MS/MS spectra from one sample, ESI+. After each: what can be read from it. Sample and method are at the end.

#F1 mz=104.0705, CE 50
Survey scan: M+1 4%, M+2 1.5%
[56.049,100] C3H6N+ (CH4O2 lost)
[57.033,9] C3H5O+ (CH5NO lost)
[58.065,10] C3H8N+ (CH2O2 lost)
[61.011,65]
[74.060,7] C3H8NO+ (CH2O lost)
[87.044,5] C4H7O2+ (NH3 lost)
[98.992,4]
[104.071,9] C4H10NO2+ (precursor)
Identity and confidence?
Ion C4H10NO2+, likely [M+H]+ of C4H9NO2; structure open. Eluted at 1027 s.
Candidates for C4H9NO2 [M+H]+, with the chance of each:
  11% (3-aminooxetan-3-yl)methanol, NC1(CO)COC1
  89% none of these

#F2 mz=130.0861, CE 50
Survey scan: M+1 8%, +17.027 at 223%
[56.050,4] C3H6N+ (C3H6O2 lost)
[84.044,20] C4H6NO+ (C2H6O lost)
[84.081,100] C5H10N+ (CH2O2 lost)
[130.086,21] C6H12NO2+ (precursor)
Best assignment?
[M+H]+ of C6H11NO2; best candidate, uncertain: Pipecolic acid, O=C(O)C1CCCCN1. Class: Carboxylic acids and derivatives. Eluted at 1027 s.
Candidates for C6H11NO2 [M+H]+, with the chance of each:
  70% Pipecolic acid, O=C(O)C1CCCCN1
  30% none of these

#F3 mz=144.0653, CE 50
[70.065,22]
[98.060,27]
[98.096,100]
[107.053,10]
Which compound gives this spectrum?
Ion C6H10NO3+, likely [M+H]+ of C6H9NO3; structure open. Some main peaks are unassigned, so the spectrum may be mixed. The spectrum may be mixed. Eluted at 1027 s.

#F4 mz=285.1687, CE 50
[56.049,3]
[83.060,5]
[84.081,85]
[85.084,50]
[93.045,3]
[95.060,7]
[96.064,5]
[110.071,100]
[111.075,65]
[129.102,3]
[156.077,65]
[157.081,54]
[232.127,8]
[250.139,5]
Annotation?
Fragments with one fitting formula: 156.077 C6H10N3O2+, 110.071 C5H8N3+, 95.060 C5H7N2+, 84.081 C5H10N+, 83.060 C4H7N2+. The spectrum may be mixed. Eluted at 1028 s.

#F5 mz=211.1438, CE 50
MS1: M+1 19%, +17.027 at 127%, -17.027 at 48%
[70.065,100] C4H8N+
[72.081,29] C4H10N+
[86.096,35] C5H12N+
[98.060,94] C5H8NO+
[211.145,20] C11H19N2O2+ (precursor)
What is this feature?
Ion C11H19N2O2+, likely [M+H]+ of C11H18N2O2; structure open. Class: Carboxylic acids and derivatives. Eluted at 1028 s.
Candidates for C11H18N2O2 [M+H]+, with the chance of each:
  30% Cyclo(proline-leucine), CC(C)CC1NC(=O)C2CCCN2C1=O
  70% none of these

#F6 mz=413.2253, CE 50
[68.062,20]
[70.065,27] C4H8N+
[110.071,100] C5H8N3+
[276.169,26]
What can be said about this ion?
Tentatively CC(O)C(NC(=O)C(N)CCCN=C(N)N)C(=O)NC(Cc1cnc[nH]1)C(=O)O or a related isomer (C16H28N8O5, [M+H]+). Class: Polypeptides. The spectrum may be mixed. Eluted at 1028 s.

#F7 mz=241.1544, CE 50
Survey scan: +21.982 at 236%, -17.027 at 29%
[70.065,85] C4H8N+
[72.081,100] C4H10N+
[82.065,73] C5H8N+
[86.097,92] C5H12N+
What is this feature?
Ion C12H21N2O3+, likely [M+H]+ of C12H20N2O3; structure open. Class: Carboxylic acids and derivatives. Eluted at 1028 s.

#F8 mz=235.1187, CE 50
[70.065,32] C4H8N+ pyrrolinium (proline/pyrrolidine immonium)
[82.052,17]
[110.071,100] C5H8N3+ histidine immonium
[235.119,64] C11H15N4O2+ (precursor)
What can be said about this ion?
[M+H]+ of C11H14N4O2, probably Cyclo(his-pro), O=C1C(Cc2cnc[nH]2)N=C(O)C2CCCN12. Class: Carboxylic acids and derivatives. Eluted at 1028 s.
Candidates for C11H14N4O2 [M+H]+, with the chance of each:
  85% Cyclo(his-pro), O=C1C(Cc2cnc[nH]2)N=C(O)C2CCCN12
  15% none of these

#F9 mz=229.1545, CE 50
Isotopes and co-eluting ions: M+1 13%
[70.065,100] C4H8N+
[229.155,3] C11H21N2O3+ (precursor)
Which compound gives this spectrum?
Ion C11H21N2O3+, likely [M+H]+ of C11H20N2O3; structure open. Eluted at 1028 s.
Candidates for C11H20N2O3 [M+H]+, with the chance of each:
  11% Pro-ile, CCC(C)C(NC(=O)C1CCCN1)C(=O)O
  89% none of these

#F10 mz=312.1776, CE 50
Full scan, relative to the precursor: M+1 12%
[60.056,15]
[70.065,100] C4H8N+
[83.061,4] C4H7N2+
[95.060,6] C5H7N2+
[110.071,79] C5H8N3+
[112.087,22] C5H10N3+
[116.071,10] C5H10NO2+
[130.097,6] C5H12N3O+
[156.077,27] C6H10N3O2+
[157.109,6]
[158.093,11] C6H12N3O2+
[175.119,51] C6H15N4O2+
[235.119,5] C11H15N4O2+ (CH7N3O lost)
[312.178,14] C12H22N7O3+ (precursor)
What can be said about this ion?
Tentatively arginylhistidine, N=C(N)NCCCC(N)C(=O)NC(Cc1cnc[nH]1)C(=O)O or a related isomer (C12H21N7O3, [M+H]+). Class: Carboxylic acids and derivatives. Eluted at 1028 s.
Candidates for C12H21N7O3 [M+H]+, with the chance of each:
  32% arginylhistidine, N=C(N)NCCCC(N)C(=O)NC(Cc1cnc[nH]1)C(=O)O
  5% histidylarginine, NC(N)=NCCCC(NC(=O)C(N)Cc1cnc[nH]1)C(=O)O
  63% none of these

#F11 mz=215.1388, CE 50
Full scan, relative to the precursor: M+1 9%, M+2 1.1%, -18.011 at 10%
[70.065,100] C4H8N+
[72.081,3]
[215.139,3] C10H19N2O3+ (precursor)
What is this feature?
[M+H]+ of C10H18N2O3; probably H-Pro-Val-OH, CC(C)C(NC(=O)C1CCCN1)C(=O)O or a near isomer. Class: Carboxylic acids and derivatives. Eluted at 1029 s.
Candidates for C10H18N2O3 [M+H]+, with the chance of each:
  78% H-Pro-Val-OH, CC(C)C(NC(=O)C1CCCN1)C(=O)O
  22% none of these

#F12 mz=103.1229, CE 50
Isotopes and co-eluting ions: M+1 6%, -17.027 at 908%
[40.941,4]
[69.070,8]
[77.038,7]
[86.096,100] C5H12N+ (NH3 lost)
[93.962,6]
What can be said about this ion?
Ion C5H15N2+, likely [M+H]+ of C5H14N2; structure open. Class: Organonitrogen compounds. Eluted at 1029 s.
Candidates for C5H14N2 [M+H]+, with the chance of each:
  8% Cadaverine, NCCCCCN
  6% Dimethylaminopropylamine, CN(C)CCCN
  5% N'-methyl-N'-propan-2-ylmethanediamine, CC(C)N(C)CN
  4% N-Isopropylethylenediamine, CC(C)NCCN
  3% 2-methylbutane-1,1-diamine, CCC(C)C(N)N
  74% none of these

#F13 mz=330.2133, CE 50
[70.065,48] C4H8N+
[84.081,100] C5H10N+
[129.103,17] C6H13N2O+
[225.170,15] C11H21N4O+
[229.016,12]
Identity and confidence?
Ion C14H28N5O4+, likely [M+H]+ of C14H27N5O4; structure open. Eluted at 1029 s.

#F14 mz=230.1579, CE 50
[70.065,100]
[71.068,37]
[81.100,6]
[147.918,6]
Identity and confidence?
Composition C11H21N2O3+; not identified further. The selected precursor is its M+1 isotope peak. Eluted at 1029 s.

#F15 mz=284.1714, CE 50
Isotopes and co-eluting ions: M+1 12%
[56.049,2]
[83.060,5] C4H7N2+
[84.081,76] C5H10N+
[93.045,3]
[95.061,5] C5H7N2+
[101.107,2]
[110.071,100] C5H8N3+
[129.102,4] C6H13N2O+
[156.077,74] C6H10N3O2+
[231.124,5] C12H15N4O+ (2 H2O + NH3 lost)
[249.135,3]
[266.159,2]
What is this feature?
[M+H]+ of C12H21N5O3; probably lysylhistidine, NCCCCC(N)C(=O)NC(Cc1cnc[nH]1)C(=O)O or a near isomer. Class: Carboxylic acids and derivatives. Eluted at 1029 s.
Candidates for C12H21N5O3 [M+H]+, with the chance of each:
  72% lysylhistidine, NCCCCC(N)C(=O)NC(Cc1cnc[nH]1)C(=O)O
  28% none of these

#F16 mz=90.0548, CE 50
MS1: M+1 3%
[44.049,100] C2H6N+ (CH2O2 lost)
[72.081,2]
[90.055,5] C3H8NO2+ (precursor)
Annotation?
[M+H]+ of C3H7NO2; best candidate, uncertain: Alanine, CC(N)C(=O)O. Class: Carboxylic acids and derivatives. Eluted at 1029 s.
Candidates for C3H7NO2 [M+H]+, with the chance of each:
  51% Alanine, CC(N)C(=O)O
  13% Sarcosine, CNCC(=O)O
  36% none of these

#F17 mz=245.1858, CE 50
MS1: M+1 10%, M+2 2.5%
[69.070,5] C5H9+
[70.065,17] C4H8N+
[86.096,100] C5H12N+
[120.081,4]
[120.974,4]
[181.097,4]
What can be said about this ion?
Tentatively H-Leu-Ile-OH, CCC(C)C(NC(=O)C(N)CC(C)C)C(=O)O or a related isomer (C12H24N2O3, [M+H]+). Class: Carboxylic acids and derivatives. Eluted at 1029 s.

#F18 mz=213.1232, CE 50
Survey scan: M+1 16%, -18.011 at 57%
[72.081,100] C4H10N+
[86.096,98] C5H12N+
[139.123,68] C8H15N2+ (C2H2O3 lost)
[168.923,49]
Best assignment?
Tentative composition C10H17N2O3+. Eluted at 1030 s.

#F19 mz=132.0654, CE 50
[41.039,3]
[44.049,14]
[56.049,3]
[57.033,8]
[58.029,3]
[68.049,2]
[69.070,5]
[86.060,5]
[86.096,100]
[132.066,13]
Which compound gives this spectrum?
Composition C5H10NO3+; not identified further. Some main peaks are unassigned, so the spectrum may be mixed. The spectrum may be mixed. Eluted at 1030 s.

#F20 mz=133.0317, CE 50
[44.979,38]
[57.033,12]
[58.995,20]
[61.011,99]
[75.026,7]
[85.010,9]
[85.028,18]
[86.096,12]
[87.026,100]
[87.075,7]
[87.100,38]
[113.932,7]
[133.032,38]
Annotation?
Mass differences fit CH2O2 to 87.026. Fragments with one fitting formula: 85.028 C4H5O2+, 57.033 C3H5O+. The spectrum may be mixed. Eluted at 1030 s.

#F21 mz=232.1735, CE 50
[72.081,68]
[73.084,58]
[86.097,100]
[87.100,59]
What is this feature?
Tentatively ValylIsoleucine, CCC(C)C(NC(=O)C(N)C(C)C)C(=O)O or a related isomer (C11H22N2O3, [M+H]+). Class: Carboxylic acids and derivatives. The selected precursor is its M+1 isotope peak. Eluted at 1030 s.

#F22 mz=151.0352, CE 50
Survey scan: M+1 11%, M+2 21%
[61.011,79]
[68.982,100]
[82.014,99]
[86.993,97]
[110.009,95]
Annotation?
Reads as magnesium adduct ion (MgC5H7N2O2+). Eluted at 1030 s.

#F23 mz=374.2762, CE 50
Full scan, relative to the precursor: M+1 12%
[72.081,21] C4H10N+
[84.081,100] C5H10N+
[129.103,42] C6H13N2O+
[311.865,14]
What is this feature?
Tentatively lysylvalyllysine, CC(C)C(NC(=O)C(N)CCCCN)C(=O)NC(CCCCN)C(=O)O or a related isomer (C17H35N5O4, [M+H]+). Class: Polypeptides. Eluted at 1031 s.
Candidates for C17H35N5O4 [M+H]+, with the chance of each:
  50% lysylvalyllysine, CC(C)C(NC(=O)C(N)CCCCN)C(=O)NC(CCCCN)C(=O)O
  50% none of these

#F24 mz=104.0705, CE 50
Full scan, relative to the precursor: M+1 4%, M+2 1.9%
[41.039,3]
[56.049,100] C3H6N+ (CH4O2 lost)
[57.033,7] C3H5O+ (CH5NO lost)
[58.065,11] C3H8N+ (CH2O2 lost)
[61.011,52]
[74.060,5] C3H8NO+ (CH2O lost)
[87.044,7] C4H7O2+ (NH3 lost)
[104.071,9] C4H10NO2+ (precursor)
Identity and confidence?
Ion C4H10NO2+, likely [M+H]+ of C4H9NO2; structure open. Eluted at 1031 s.
Candidates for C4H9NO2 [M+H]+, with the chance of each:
  11% (3-aminooxetan-3-yl)methanol, NC1(CO)COC1
  89% none of these

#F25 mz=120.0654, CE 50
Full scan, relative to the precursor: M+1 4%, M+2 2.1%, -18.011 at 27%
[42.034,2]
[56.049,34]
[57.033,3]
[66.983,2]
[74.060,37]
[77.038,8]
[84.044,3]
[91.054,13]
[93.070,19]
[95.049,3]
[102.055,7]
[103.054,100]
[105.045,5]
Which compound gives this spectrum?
Composition C4H10NO3+; not identified further. Eluted at 1031 s.

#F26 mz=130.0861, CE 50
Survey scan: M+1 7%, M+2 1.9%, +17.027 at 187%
[56.049,4] C3H6N+ (C3H6O2 lost)
[84.044,21] C4H6NO+ (C2H6O lost)
[84.081,100] C5H10N+ (CH2O2 lost)
[130.086,22] C6H12NO2+ (precursor)
Identity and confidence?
[M+H]+ of C6H11NO2; best candidate, uncertain: Pipecolic acid, O=C(O)C1CCCCN1. Class: Carboxylic acids and derivatives. Eluted at 1031 s.
Candidates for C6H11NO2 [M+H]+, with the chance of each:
  70% Pipecolic acid, O=C(O)C1CCCCN1
  30% none of these

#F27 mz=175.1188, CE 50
[54.923,12]
[60.055,31]
[70.065,100] C4H8N+
[72.081,31] C4H10N+
[84.081,24] C5H10N+ (CH5N3O2 lost)
[112.076,32]
[116.071,17] C5H10NO2+ from *CCCC(N)C(=O)O
Annotation?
[M+H]+ of C6H14N4O2, probably Arginine, NC(N)=NCCCC(N)C(=O)O. Class: Carboxylic acids and derivatives. The spectrum may be mixed. Eluted at 1032 s.
Candidates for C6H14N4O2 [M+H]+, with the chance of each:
  79% Arginine, NC(N)=NCCCC(N)C(=O)O
  21% none of these

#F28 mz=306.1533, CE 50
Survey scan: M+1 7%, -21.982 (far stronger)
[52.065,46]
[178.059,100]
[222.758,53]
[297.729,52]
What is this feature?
Composition C12H21N5NaO3+; not identified further. This scan alone may not settle the call. Some main peaks are unassigned, so the spectrum may be mixed. Eluted at 1032 s.

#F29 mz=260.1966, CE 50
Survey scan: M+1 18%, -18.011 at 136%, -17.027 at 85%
[84.081,100] C5H10N+
[86.097,15] C5H12N+
[101.931,6]
[130.087,14] C6H12NO2+
[147.113,7] C6H15N2O2+
[255.920,6]
Annotation?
Tentatively H-Lys-Leu-OH, CC(C)CC(NC(=O)C(N)CCCCN)C(=O)O or a related isomer (C12H25N3O3, [M+H]+). Class: Carboxylic acids and derivatives. Eluted at 1032 s.
Candidates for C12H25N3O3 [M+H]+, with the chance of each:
  55% H-Lys-Leu-OH, CC(C)CC(NC(=O)C(N)CCCCN)C(=O)O
  4% Lysyl-Isoleucine, CCC(C)C(NC(=O)C(N)CCCCN)C(=O)O
  41% none of these

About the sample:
Organism or sample type: Escherichia coli
MS platform: Thermo Orbitrap Exploris 240
Time: 2 h
Strain: clinical isolate
Dose: 4x MIC
Material: culture supernatant
Data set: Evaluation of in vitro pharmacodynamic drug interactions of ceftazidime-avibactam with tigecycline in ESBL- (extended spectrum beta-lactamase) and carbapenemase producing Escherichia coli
